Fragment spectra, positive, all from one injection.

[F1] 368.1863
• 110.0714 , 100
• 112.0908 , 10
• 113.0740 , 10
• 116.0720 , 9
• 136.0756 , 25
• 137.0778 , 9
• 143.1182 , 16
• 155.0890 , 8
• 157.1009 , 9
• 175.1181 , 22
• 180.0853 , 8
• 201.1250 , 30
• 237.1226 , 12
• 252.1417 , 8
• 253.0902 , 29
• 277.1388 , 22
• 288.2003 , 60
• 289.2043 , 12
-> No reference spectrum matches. Formula: undetermined. By mass alone: 157.1009 C12H13+, 143.1182 C7H15N2O+. Retention 3.2 min.

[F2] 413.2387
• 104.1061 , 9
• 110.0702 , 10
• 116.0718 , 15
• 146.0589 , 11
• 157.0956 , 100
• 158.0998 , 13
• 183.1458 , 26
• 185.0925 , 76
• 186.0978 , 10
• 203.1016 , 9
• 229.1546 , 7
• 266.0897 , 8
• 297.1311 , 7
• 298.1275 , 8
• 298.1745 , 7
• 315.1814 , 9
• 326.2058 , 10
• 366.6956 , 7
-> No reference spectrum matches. Formula: undetermined. By mass alone: 104.1061 C5H14NO+. Retention 2.7 min.

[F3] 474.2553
• 86.0957 , 8 <C5H12N+>
• 127.0500 , 7 <C5H7N2O2+>
• 143.1157 , 10
• 159.0777 , 32 <C9H9N3+•>
• 171.1088 , 9
• 187.0674 , 18
• 189.1228 , 12 <C8H17N2O3+>
• 197.0588 , 9 <C13H9O2+>
• 214.1532 , 17 <C10H20N3O2+>
• 216.0969 , 16 <C8H14N3O4+>
• 244.0915 , 35 <C9H14N3O5+>
• 286.1391 , 100 <C12H20N3O5+>
• 287.1421 , 21
• 297.1586 , 10 <C18H21N2O2+>
• 329.1801 , 8 <C14H25N4O5+>
• 331.2115 , 9
• 343.1541 , 7
• 361.1722 , 8 <C14H25N4O7+>
-> Ion formula probably C20H36N5O8+. Confidence 0.56. Retention 1.9 min.

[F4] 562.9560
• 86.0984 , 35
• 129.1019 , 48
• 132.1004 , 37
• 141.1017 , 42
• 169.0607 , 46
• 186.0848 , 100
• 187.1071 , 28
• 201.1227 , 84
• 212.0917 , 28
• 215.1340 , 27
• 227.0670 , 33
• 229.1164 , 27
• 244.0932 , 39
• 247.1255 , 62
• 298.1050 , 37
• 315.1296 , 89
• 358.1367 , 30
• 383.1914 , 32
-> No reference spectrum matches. Formula: undetermined. Retention 3.7 min.

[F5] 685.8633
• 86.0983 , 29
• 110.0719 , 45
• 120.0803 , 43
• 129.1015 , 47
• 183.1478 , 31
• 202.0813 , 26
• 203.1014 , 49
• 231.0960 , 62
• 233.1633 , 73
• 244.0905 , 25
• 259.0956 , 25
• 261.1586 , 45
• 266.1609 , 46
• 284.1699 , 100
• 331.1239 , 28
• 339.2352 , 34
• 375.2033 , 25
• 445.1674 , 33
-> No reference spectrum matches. Formula: undetermined. By mass alone: 120.0803 C8H10N+. Retention 3.6 min.

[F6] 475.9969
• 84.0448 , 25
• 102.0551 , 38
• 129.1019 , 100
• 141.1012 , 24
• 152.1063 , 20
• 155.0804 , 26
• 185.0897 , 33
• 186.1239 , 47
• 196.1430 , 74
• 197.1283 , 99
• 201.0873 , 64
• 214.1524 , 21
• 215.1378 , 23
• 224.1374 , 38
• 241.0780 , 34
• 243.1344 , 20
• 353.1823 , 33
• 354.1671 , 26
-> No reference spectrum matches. Formula: undetermined. By mass alone: 102.0551 C4H8NO2+, 84.0448 C4H6NO+. Retention 2.8 min.

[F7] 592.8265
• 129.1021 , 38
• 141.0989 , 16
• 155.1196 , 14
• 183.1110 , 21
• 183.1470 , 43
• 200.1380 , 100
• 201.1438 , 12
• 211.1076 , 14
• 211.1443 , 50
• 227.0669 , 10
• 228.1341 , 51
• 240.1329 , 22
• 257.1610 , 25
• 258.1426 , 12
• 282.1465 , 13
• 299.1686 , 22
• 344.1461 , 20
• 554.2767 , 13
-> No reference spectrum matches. Formula: undetermined. Retention 3.6 min.

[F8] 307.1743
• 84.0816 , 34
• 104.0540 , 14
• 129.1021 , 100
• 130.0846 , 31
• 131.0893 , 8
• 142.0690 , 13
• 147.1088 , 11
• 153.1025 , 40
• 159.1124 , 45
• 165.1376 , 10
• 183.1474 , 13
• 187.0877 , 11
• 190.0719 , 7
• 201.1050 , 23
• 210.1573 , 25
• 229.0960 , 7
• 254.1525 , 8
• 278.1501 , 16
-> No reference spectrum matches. Formula: undetermined. By mass alone: 165.1376 C10H17N2+, 153.1025 C8H13N2O+, 84.0816 C5H10N+. Retention 2.9 min.

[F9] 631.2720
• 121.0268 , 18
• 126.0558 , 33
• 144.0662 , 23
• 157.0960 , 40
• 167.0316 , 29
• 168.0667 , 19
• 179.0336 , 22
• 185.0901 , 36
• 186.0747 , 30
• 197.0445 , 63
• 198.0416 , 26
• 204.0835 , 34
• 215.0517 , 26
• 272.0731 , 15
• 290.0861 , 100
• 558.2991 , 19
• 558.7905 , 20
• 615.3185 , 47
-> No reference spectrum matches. Formula: undetermined. Retention 2.5 min.

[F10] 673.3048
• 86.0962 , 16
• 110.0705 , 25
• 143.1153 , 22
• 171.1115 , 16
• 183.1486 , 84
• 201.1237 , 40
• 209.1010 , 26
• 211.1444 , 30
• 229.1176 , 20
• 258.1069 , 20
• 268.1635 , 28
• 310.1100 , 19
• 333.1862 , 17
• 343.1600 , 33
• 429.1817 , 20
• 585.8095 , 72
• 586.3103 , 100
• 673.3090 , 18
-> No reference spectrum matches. Formula: undetermined. By mass alone: 110.0705 C5H8N3+, 86.0962 C5H12N+. Retention 3.2 min.

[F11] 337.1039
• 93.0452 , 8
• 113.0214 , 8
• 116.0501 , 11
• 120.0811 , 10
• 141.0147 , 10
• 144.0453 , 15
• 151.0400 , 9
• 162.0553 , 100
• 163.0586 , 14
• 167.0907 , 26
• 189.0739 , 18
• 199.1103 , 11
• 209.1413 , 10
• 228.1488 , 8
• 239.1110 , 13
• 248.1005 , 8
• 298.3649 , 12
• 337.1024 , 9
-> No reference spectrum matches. Formula: undetermined. By mass alone: 120.0811 C8H10N+, 116.0501 C8H6N+. Retention 2.2 min.

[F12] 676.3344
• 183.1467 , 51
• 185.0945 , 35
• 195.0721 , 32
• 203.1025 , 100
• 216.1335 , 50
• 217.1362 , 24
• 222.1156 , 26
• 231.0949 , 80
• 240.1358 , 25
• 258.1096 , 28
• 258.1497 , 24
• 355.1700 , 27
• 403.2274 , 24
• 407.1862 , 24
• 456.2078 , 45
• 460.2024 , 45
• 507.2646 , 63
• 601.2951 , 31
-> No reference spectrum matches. Formula: undetermined. Retention 2.8 min.

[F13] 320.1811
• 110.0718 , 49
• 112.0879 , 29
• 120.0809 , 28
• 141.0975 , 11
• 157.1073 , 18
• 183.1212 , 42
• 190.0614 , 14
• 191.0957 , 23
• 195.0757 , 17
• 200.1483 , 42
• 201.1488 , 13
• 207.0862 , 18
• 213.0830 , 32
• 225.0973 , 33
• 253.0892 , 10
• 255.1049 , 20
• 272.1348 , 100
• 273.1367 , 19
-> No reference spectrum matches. Formula: undetermined. By mass alone: 157.1073 C6H13N4O+, 120.0809 C8H10N+. Retention 2.8 min.

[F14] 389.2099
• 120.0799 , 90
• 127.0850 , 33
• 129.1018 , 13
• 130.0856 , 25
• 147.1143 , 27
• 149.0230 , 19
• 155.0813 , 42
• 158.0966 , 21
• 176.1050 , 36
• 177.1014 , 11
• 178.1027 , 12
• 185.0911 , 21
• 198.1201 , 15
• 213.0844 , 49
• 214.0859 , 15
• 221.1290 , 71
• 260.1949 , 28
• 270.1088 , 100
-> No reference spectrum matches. Formula: undetermined. By mass alone: 158.0966 C11H12N+, 120.0799 C8H10N+. Retention 3.0 min.

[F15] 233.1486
• 93.0448 , 9 <C5H5N2+>
• 103.0603 , 6
• 108.9595 , 7
• 110.0714 , 20
• 111.0559 , 7 <C5H7N2O+>
• 129.1020 , 10 <C6H13N2O+>
• 129.1302 , 6
• 130.0630 , 100
• 130.0880 , 13
• 131.0697 , 13 <C6H11O3+>
• 149.1095 , 6
• 160.9890 , 7
• 166.0591 , 10
• 167.0931 , 6
• 168.0597 , 7
• 175.1155 , 6
• 190.1096 , 6
• 219.0741 , 7
-> Ion formula probably C10H21N2O4+. Class: Carboxylic acids and derivatives. Confidence 0.54. Retention 2.7 min.

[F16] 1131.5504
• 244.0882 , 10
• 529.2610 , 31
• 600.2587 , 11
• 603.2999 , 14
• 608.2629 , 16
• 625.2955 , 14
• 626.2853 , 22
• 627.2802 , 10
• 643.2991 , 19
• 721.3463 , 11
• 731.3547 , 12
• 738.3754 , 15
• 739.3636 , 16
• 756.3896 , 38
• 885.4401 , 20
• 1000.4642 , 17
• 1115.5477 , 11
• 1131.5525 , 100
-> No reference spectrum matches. Formula: undetermined. Retention 3.5 min.

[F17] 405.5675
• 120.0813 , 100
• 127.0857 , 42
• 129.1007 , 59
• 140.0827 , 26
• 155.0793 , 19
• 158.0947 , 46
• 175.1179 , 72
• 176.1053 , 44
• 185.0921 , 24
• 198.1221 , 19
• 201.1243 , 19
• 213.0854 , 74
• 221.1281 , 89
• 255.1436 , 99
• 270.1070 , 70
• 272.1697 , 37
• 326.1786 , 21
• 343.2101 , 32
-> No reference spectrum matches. Formula: undetermined. By mass alone: 120.0813 C8H10N+. Retention 3.4 min.

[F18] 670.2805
• 167.0918 , 9
• 222.0861 , 9 <C10H12N3O3+>
• 239.1136 , 25
• 338.1723 , 8
• 380.1325 , 11
• 423.1612 , 10
• 424.1609 , 25
• 425.1583 , 7
• 441.1921 , 7
• 467.2031 , 10
• 513.1719 , 15
• 539.1955 , 14
• 557.1912 , 39
• 558.2042 , 11
• 622.0283 , 29
• 623.0229 , 7
• 626.2430 , 15 <C28H37N5NaO10+ loss of CH4N2>
• 670.2758 , 100 <precursor>
-> Ion C29H41N7NaO10+, likely [M+Na]+ of C29H41N7O10; structure open. Class: Polypeptides. Another ion of the same compound would help confirm this. Confidence 0.81. Retention 2.1 min.

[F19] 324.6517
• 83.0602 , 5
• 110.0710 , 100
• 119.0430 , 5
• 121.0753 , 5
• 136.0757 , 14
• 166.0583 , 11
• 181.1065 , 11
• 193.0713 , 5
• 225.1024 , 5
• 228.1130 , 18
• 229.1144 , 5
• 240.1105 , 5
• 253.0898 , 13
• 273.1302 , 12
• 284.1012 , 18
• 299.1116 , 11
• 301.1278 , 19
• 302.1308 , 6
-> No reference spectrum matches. Formula: undetermined. By mass alone: 121.0753 C7H9N2+. Retention 1.8 min.

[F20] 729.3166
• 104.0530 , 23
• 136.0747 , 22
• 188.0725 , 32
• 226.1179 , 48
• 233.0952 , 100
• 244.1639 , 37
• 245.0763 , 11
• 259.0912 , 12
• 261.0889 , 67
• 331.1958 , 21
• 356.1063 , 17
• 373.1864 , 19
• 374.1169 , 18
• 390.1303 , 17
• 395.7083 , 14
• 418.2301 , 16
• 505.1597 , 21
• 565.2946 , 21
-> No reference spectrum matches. Formula: undetermined. Retention 3.1 min.

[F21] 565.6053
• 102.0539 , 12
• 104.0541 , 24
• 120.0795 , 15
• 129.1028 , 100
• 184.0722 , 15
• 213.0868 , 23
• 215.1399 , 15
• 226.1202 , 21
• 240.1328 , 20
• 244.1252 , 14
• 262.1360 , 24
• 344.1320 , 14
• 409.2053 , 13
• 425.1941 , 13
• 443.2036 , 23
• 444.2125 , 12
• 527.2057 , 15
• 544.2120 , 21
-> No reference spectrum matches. Formula: undetermined. By mass alone: 129.1028 C6H13N2O+, 102.0539 C4H8NO2+. Retention 3.3 min.

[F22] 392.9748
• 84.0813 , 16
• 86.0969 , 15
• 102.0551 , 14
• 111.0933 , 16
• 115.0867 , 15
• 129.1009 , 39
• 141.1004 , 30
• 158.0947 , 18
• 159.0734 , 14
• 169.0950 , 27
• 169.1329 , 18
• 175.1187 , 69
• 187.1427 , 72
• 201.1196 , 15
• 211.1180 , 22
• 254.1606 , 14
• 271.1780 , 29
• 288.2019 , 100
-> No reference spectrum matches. Formula: undetermined. By mass alone: 115.0867 C5H11N2O+, 102.0551 C4H8NO2+, 86.0969 C5H12N+, 84.0813 C5H10N+. Retention 3.3 min.

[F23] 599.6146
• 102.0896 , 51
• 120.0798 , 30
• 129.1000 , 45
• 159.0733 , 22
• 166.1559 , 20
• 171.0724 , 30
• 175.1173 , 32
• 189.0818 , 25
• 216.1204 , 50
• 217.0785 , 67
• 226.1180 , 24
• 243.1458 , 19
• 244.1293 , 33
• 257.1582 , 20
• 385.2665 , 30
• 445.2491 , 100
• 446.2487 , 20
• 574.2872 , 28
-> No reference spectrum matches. Formula: undetermined. By mass alone: 120.0798 C8H10N+. Retention 3.0 min.

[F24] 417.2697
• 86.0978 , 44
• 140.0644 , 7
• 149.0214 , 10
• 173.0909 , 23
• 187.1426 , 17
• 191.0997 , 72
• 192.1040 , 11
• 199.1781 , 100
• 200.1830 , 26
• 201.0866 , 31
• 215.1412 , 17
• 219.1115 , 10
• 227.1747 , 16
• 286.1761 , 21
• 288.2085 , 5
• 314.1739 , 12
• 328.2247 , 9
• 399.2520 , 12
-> Ion C19H37N4O6+, likely [M+H]+ of C19H36N4O6; structure open. Retention 2.6 min.

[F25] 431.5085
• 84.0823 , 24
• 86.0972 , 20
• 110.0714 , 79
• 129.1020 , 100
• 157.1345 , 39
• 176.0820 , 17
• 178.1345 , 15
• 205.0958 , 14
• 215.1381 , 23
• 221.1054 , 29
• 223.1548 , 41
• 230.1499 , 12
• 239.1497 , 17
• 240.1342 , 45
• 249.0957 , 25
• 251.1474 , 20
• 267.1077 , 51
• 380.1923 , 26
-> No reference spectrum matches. Formula: undetermined. By mass alone: 86.0972 C5H12N+. Retention 3.3 min.

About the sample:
Organism or sample type: Mus musculus
Acquired on: impact
Sample metadata: material: caecum tissue; extract: methanol-water (1:1); health: colorectal cancer; method: C18 RP-UHPLC, Bruker Maxis Impact, positive ESI
Project: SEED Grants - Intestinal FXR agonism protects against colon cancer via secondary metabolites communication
Tags: SEED Grants, Mouse, GNPS, Metabolomics
